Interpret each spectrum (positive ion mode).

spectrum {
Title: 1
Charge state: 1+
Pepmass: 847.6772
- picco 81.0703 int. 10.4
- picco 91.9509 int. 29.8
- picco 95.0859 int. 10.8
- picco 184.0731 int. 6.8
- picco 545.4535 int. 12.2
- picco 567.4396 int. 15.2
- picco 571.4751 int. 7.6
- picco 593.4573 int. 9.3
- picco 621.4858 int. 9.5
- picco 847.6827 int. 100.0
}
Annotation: The ion is C53H92NaO6+. Class: Glycerolipids. This ion alone may not settle the call. (p = 0.97). Retention 19.1 min. CE 27.5.
Annotated peaks: m/z 847.6827 C53H92NaO6+ precursor; m/z 545.4535 C33H62NaO4+; m/z 184.0731 C9H12O4+•; m/z 95.0859 C7H11+; m/z 81.0703 C6H9+

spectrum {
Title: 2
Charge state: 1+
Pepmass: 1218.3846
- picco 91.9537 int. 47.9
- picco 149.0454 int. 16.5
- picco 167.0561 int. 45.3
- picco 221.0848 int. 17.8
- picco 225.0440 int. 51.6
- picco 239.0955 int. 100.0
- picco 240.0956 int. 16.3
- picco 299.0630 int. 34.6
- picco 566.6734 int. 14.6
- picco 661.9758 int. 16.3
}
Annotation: Reads as siloxane background ion. (p = 0.95). Retention 19.1 min. CE 27.5.

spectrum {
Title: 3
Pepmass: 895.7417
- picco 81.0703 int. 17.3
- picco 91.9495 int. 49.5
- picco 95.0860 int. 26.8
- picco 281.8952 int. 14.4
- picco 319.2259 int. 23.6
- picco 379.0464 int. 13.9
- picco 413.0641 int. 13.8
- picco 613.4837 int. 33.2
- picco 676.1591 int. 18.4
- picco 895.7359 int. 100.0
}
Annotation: The ion is C55H100NaO7+. A better scan would help confirm this. Retention 19.1 min. CE 27.5.

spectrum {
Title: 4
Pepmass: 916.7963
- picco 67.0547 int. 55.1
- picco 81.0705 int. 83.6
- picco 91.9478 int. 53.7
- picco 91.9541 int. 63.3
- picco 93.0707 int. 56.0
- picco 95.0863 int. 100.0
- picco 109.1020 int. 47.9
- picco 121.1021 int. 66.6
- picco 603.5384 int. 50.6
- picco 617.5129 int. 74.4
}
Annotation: Ion formula probably C57H106NO7+. The spectrum may be mixed. Retention 19.1 min. CE 27.5.
Annotated peaks: m/z 617.5129 C39H69O5+; m/z 603.5384 C39H71O4+; m/z 121.1021 C9H13+; m/z 109.1020 C8H13+; m/z 95.0863 C7H11+; m/z 93.0707 C7H9+; m/z 81.0705 C6H9+; m/z 67.0547 C5H7+

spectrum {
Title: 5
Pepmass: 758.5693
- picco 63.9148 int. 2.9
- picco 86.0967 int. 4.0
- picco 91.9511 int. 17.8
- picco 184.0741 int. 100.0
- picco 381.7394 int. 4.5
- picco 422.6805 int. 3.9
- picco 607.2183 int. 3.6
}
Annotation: Probably PC 34:2, C42H80NO8P, as [M+H]+. (p = 0.83) The spectrum may be mixed. Retention 19.1 min. CE 27.5.
Annotated peaks: m/z 184.0741 C5H15NO4P+; m/z 86.0967 C5H12N+

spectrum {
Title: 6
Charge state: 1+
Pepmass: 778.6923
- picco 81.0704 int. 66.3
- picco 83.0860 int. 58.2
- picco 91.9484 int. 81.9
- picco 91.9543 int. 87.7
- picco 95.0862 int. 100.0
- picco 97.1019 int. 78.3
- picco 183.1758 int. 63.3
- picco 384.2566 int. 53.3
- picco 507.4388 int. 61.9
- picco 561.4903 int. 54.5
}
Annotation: Ion formula probably C48H92NO6+. Retention 19.1 min. CE 27.5.

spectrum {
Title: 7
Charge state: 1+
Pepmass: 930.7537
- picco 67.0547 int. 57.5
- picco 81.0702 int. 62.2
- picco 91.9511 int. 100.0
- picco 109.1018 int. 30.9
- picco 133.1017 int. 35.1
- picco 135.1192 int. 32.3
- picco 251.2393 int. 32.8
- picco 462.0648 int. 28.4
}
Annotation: Ion formula probably C60H100NO6+. Class: Glycerolipids. (p = 0.80). Retention 19.1 min. CE 27.5.
Annotated peaks: m/z 251.2393 C17H31O+; m/z 133.1017 C10H13+; m/z 109.1018 C8H13+; m/z 81.0702 C6H9+; m/z 67.0547 C5H7+

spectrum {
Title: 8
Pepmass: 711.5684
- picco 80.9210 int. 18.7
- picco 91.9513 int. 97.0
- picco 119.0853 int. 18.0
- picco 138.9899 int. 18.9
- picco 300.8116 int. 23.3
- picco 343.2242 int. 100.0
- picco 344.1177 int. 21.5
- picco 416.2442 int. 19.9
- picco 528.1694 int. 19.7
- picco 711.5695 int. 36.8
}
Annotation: Ion formula probably C47H76NaO3+. A better scan would help confirm this. Some main peaks are unassigned, so the spectrum may be mixed. Retention 19.1 min. CE 27.5.

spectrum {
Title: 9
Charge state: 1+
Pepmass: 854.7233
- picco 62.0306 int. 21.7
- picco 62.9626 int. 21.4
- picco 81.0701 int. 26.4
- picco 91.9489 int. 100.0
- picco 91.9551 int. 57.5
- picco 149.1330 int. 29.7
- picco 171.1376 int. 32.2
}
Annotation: Ion formula probably C54H96NO6+. Some main peaks are unassigned, so the spectrum may be mixed. Retention 19.1 min. CE 27.5.

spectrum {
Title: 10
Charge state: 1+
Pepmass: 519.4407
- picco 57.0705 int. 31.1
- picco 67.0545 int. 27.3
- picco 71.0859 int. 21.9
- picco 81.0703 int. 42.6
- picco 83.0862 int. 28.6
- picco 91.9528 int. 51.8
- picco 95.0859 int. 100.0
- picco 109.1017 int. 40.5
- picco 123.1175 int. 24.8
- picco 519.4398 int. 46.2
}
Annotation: Ion C33H59O4+, likely [M+H-2H2O]+ of C33H62O6; structure open. Class: Glycerolipids. (p = 0.76). Retention 19.1 min. CE 27.5.
Annotated peaks: m/z 519.4398 C33H59O4+ precursor; m/z 123.1175 C9H15+; m/z 109.1017 C8H13+; m/z 95.0859 C7H11+; m/z 83.0862 C6H11+; m/z 81.0703 C6H9+; m/z 71.0859 C5H11+; m/z 67.0545 C5H7+; m/z 57.0705 C4H9+

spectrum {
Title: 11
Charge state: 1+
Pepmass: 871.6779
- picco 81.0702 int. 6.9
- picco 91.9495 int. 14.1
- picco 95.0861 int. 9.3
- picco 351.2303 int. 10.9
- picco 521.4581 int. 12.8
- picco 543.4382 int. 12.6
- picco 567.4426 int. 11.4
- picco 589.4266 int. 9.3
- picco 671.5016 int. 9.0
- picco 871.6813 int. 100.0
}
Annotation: The ion is C55H92NaO6+. Class: Glycerolipids. A better scan would help confirm this. (p = 0.93). Retention 19.1 min. CE 27.5.
Annotated peaks: m/z 871.6813 C55H92NaO6+ precursor; m/z 671.5016 C43H68NaO4+; m/z 543.4382 C33H60NaO4+; m/z 351.2303 C22H32NaO2+; m/z 95.0861 C7H11+; m/z 81.0702 C6H9+

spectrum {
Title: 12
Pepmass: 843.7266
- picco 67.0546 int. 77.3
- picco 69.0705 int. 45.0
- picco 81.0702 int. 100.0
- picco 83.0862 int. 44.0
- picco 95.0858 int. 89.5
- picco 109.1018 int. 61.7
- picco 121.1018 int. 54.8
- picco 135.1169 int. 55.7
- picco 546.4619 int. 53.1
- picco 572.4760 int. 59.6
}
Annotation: Ion formula probably C53H96NO6+. Retention 19.1 min. CE 27.5.

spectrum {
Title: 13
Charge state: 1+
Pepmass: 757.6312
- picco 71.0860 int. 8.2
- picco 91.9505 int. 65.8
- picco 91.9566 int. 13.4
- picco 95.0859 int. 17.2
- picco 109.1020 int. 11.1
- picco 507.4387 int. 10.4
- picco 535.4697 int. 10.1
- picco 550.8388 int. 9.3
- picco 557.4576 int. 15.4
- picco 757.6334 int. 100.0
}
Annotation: Ion formula probably C46H86NaO6+. A better scan would help confirm this. Retention 19.1 min. CE 27.5.

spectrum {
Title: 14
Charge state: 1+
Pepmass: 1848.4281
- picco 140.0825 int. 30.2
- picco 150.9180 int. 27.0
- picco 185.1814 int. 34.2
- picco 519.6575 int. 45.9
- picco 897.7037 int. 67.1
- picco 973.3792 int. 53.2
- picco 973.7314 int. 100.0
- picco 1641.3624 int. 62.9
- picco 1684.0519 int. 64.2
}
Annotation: Ion formula probably C120H192NaO12+. This ion alone may not settle the call. Some main peaks are unassigned, so the spectrum may be mixed. Retention 19.1 min. CE 27.5.

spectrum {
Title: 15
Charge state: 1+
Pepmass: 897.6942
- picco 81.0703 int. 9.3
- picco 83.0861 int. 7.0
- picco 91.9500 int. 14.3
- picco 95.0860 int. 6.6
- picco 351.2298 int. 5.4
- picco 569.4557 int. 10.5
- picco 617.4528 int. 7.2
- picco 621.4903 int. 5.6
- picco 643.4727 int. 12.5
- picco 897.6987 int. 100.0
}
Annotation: The ion is C57H94NaO6+. Class: Glycerolipids. A better scan would help confirm this. (p = 0.95). Retention 19.2 min. CE 27.5.
Annotated peaks: m/z 897.6987 C57H94NaO6+ precursor; m/z 617.4528 C39H62NaO4+; m/z 351.2298 C22H32NaO2+; m/z 95.0860 C7H11+; m/z 83.0861 C6H11+; m/z 81.0703 C6H9+

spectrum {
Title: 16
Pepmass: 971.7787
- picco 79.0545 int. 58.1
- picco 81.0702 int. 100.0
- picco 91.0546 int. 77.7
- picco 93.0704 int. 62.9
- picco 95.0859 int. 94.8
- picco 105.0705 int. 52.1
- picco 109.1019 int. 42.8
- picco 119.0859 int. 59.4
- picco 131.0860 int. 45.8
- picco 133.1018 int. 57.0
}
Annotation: Ion formula probably C62H103N2O6+. This ion alone may not settle the call. (p = 0.72). Retention 19.2 min. CE 27.5.
Annotated peaks: m/z 133.1018 C10H13+; m/z 131.0860 C10H11+; m/z 119.0859 C9H11+; m/z 109.1019 C8H13+; m/z 105.0705 C8H9+; m/z 95.0859 C7H11+; m/z 93.0704 C7H9+; m/z 91.0546 C7H7+; m/z 81.0702 C6H9+; m/z 79.0545 C6H7+

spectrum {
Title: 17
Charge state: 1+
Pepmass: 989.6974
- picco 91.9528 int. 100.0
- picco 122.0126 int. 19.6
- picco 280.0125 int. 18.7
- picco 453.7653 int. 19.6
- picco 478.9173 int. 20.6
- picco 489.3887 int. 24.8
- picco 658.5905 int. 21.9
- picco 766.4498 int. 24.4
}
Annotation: The ion is C63H98KO6+. This ion alone may not settle the call. Some main peaks are unassigned, so the spectrum may be mixed. Retention 19.2 min. CE 27.5.

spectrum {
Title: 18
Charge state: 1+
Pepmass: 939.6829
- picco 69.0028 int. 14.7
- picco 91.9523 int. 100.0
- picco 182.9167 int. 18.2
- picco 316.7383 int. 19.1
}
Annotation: Ion formula probably C59H96KO6+. This ion alone may not settle the call. Some main peaks are unassigned, so the spectrum may be mixed. Retention 19.2 min. CE 27.5.

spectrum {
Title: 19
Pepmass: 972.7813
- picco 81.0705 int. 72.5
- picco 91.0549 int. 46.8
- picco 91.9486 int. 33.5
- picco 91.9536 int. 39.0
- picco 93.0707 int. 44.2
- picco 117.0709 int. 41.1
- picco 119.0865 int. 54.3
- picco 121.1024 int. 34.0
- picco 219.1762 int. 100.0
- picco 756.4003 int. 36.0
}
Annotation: By mass alone: 121.1024 C9H13+, 119.0865 C9H11+, 117.0709 C9H9+, 93.0707 C7H9+, 91.0549 C7H7+, 81.0705 C6H9+. No confident formula. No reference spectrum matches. Retention 19.2 min. CE 27.5.

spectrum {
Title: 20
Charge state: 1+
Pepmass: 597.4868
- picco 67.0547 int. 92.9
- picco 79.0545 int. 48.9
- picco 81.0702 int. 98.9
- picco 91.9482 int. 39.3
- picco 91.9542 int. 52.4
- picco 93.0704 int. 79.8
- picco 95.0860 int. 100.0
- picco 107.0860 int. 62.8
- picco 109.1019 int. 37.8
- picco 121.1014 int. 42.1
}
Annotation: Ion formula probably C39H65O4+. Retention 19.2 min. CE 27.5.
Annotated peaks: m/z 121.1014 C9H13+; m/z 109.1019 C8H13+; m/z 107.0860 C8H11+; m/z 95.0860 C7H11+; m/z 93.0704 C7H9+; m/z 81.0702 C6H9+; m/z 79.0545 C6H7+; m/z 67.0547 C5H7+

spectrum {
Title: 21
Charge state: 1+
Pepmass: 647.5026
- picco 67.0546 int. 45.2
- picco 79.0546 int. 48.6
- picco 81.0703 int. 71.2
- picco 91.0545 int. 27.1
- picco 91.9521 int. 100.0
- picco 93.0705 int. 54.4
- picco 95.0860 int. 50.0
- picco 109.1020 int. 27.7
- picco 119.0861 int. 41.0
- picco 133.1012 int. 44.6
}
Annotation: Ion formula probably C43H67O4+. A better scan would help confirm this. (p = 0.86). Retention 19.2 min. CE 27.5.
Annotated peaks: m/z 133.1012 C10H13+; m/z 119.0861 C9H11+; m/z 109.1020 C8H13+; m/z 95.0860 C7H11+; m/z 93.0705 C7H9+; m/z 91.0545 C7H7+; m/z 81.0703 C6H9+; m/z 79.0546 C6H7+; m/z 67.0546 C5H7+

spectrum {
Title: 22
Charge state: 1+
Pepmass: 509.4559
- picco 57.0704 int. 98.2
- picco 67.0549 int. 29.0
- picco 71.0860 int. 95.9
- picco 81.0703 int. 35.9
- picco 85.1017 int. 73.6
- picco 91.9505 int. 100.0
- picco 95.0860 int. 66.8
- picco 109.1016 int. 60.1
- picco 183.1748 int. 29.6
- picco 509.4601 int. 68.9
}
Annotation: The ion is C32H61O4+. Class: Glycerolipids. (p = 0.99). Retention 19.2 min. CE 27.5.
Annotated peaks: m/z 509.4601 C32H61O4+ precursor; m/z 183.1748 C12H23O+; m/z 109.1016 C8H13+; m/z 95.0860 C7H11+; m/z 85.1017 C6H13+; m/z 81.0703 C6H9+; m/z 71.0860 C5H11+; m/z 67.0549 C5H7+; m/z 57.0704 C4H9+

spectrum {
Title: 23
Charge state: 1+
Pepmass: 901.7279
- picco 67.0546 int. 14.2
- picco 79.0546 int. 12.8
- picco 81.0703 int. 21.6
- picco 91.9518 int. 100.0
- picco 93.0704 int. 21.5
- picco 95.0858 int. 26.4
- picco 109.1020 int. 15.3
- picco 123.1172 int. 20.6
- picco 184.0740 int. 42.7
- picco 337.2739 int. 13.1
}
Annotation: By mass alone: 123.1172 C9H15+, 109.1020 C8H13+, 95.0858 C7H11+, 93.0704 C7H9+, 81.0703 C6H9+, 79.0546 C6H7+, 67.0546 C5H7+. No confident formula. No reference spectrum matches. Retention 19.2 min. CE 27.5.

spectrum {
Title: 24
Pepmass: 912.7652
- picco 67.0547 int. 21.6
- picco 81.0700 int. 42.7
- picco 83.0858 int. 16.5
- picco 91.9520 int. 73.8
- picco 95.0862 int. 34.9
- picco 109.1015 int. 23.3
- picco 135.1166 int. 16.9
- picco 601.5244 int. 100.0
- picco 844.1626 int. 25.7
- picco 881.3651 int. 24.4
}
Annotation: Ion formula probably C57H102NO7+. Retention 19.2 min. CE 27.5.
Annotated peaks: m/z 601.5244 C39H69O4+; m/z 135.1166 C10H15+; m/z 109.1015 C8H13+; m/z 95.0862 C7H11+; m/z 83.0858 C6H11+; m/z 81.0700 C6H9+; m/z 67.0547 C5H7+

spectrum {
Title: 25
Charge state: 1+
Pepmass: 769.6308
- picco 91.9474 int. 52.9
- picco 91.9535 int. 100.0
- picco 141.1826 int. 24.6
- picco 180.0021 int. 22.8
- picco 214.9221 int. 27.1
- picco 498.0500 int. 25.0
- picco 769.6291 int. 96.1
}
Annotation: The ion is C47H86NaO6+. A better scan would help confirm this. Some main peaks are unassigned, so the spectrum may be mixed. Retention 19.2 min. CE 27.5.

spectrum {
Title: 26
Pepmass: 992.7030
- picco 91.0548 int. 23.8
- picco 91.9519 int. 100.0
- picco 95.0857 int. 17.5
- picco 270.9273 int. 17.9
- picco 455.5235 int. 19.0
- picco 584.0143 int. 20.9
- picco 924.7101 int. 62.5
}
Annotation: By mass alone: 95.0857 C7H11+, 91.0548 C7H7+. No confident formula. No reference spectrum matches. Retention 19.2 min. CE 27.5.

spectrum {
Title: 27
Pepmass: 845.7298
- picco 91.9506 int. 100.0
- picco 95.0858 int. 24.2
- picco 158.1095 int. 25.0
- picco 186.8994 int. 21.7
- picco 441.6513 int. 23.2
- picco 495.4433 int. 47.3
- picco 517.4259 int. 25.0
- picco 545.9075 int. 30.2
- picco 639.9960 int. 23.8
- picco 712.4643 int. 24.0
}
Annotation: Ion formula probably C52H97N2O6+. This ion alone may not settle the call. The spectrum may be mixed. Retention 19.2 min. CE 27.5.

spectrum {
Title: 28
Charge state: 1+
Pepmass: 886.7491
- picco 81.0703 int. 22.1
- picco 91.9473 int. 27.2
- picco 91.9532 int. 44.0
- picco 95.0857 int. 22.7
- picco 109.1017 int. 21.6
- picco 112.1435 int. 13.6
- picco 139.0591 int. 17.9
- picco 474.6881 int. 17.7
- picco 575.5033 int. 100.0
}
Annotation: Ion formula probably C55H100NO7+. Retention 19.2 min. CE 27.5.
Annotated peaks: m/z 575.5033 C37H67O4+; m/z 109.1017 C8H13+; m/z 95.0857 C7H11+; m/z 81.0703 C6H9+

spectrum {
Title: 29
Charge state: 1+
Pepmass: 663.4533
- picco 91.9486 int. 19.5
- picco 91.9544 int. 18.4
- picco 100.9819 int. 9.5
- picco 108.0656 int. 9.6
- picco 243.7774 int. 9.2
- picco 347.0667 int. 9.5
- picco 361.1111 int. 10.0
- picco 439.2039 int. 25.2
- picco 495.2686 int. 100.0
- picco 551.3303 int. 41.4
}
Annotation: [M+H]+ of C42H63O4P, probably Tris(2,4-di-tert-butylphenyl)phosphate, CC(C)(C)c1ccc(OP(=O)(Oc2ccc(C(C)(C)C)cc2C(C)(C)C)Oc2ccc(C(C)(C)C)cc2C(C)(C)C)c(C(C)(C)C)c1. A better scan would help confirm this. (p = 0.74). Retention 19.2 min. CE 27.5.
Candidates for C42H63O4P [M+H]+, with the chance of each: Tris(2,4-di-tert-butylphenyl)phosphate, CC(C)(C)c1ccc(OP(=O)(Oc2ccc(C(C)(C)C)cc2C(C)(C)C)Oc2ccc(C(C)(C)C)cc2C(C)(C)C)c(C(C)(C)C)c1: 0.74; tris(3,5-ditert-butylphenyl) phosphate, CC(C)(C)c1cc(OP(=O)(Oc2cc(C(C)(C)C)cc(C(C)(C)C)c2)Oc2cc(C(C)(C)C)cc(C(C)(C)C)c2)cc(C(C)(C)C)c1: 0.04; something else: 0.22
Annotated peaks: m/z 551.3303 C34H48O4P+; m/z 495.2686 C30H40O4P+; m/z 439.2039 C26H32O4P+

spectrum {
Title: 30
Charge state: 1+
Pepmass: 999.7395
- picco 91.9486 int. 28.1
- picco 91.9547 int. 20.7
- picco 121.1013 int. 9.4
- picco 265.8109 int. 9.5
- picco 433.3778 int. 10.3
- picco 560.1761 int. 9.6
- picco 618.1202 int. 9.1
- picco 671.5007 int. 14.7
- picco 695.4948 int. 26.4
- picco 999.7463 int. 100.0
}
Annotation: The ion is C65H100NaO6+. This ion alone may not settle the call. Retention 19.2 min. CE 27.5.

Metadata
Mass spectrometer: Thermo Q Exactive Orbitrap
Study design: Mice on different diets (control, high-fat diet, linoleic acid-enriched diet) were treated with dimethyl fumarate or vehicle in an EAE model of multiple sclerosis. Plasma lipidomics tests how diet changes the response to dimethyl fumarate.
Run type: pooled QC
This injection: chromatography: Reversed phase; Thermo Acclaim C30 (150 x 2.1mm,3um); material: Blood (plasma)
Title: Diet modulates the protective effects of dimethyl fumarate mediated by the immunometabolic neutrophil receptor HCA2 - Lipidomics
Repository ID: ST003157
